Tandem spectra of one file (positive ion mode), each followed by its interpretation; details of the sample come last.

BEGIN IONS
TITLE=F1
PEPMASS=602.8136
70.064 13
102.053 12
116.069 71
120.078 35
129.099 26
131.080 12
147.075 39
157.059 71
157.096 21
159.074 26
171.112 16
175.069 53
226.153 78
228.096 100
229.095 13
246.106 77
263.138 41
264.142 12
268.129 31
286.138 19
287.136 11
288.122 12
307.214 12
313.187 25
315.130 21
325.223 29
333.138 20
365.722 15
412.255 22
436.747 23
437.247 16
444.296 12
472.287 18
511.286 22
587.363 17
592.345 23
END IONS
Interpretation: By mass alone: 116.069 C5H10NO2+, 102.053 C4H8NO2+, 70.064 C4H8N+. RT = 3.1 min

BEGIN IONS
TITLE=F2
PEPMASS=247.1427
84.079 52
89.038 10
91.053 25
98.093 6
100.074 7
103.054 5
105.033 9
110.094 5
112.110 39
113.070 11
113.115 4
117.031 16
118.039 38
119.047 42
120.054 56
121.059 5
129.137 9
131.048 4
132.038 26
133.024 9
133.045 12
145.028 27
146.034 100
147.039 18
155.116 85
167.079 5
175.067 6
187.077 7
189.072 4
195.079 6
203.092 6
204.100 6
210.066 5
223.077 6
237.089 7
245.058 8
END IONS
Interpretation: Ranked ion formulas (unconfirmed): C14H19N2O2+, score 0.65. Under C14H19N2O2+: main product ions: 155.116 C8H15N2O+, 119.047 C8H7O+, 112.110 C7H14N+, 84.079 C5H10N+. RT = 3.0 min

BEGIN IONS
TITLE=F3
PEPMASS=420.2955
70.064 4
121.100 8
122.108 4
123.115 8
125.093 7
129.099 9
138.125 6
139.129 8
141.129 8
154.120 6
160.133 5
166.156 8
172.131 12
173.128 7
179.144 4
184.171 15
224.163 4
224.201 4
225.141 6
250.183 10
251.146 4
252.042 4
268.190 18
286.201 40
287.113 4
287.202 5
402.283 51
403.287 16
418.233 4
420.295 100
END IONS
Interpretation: Losses from the precursor: H2O to 402.283. By mass alone: 160.133 C8H18NO2+, 70.064 C4H8N+. RT = 3.2 min

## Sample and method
Sample origin: Homo sapiens
Acquired on: maXis
Preparation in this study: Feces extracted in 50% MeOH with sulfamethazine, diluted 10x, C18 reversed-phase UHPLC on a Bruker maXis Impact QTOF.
Material: feces
Method: C18 RP-UHPLC, Bruker maXis Impact
Treatment: no buffer
Extract: 50% methanol
Clinical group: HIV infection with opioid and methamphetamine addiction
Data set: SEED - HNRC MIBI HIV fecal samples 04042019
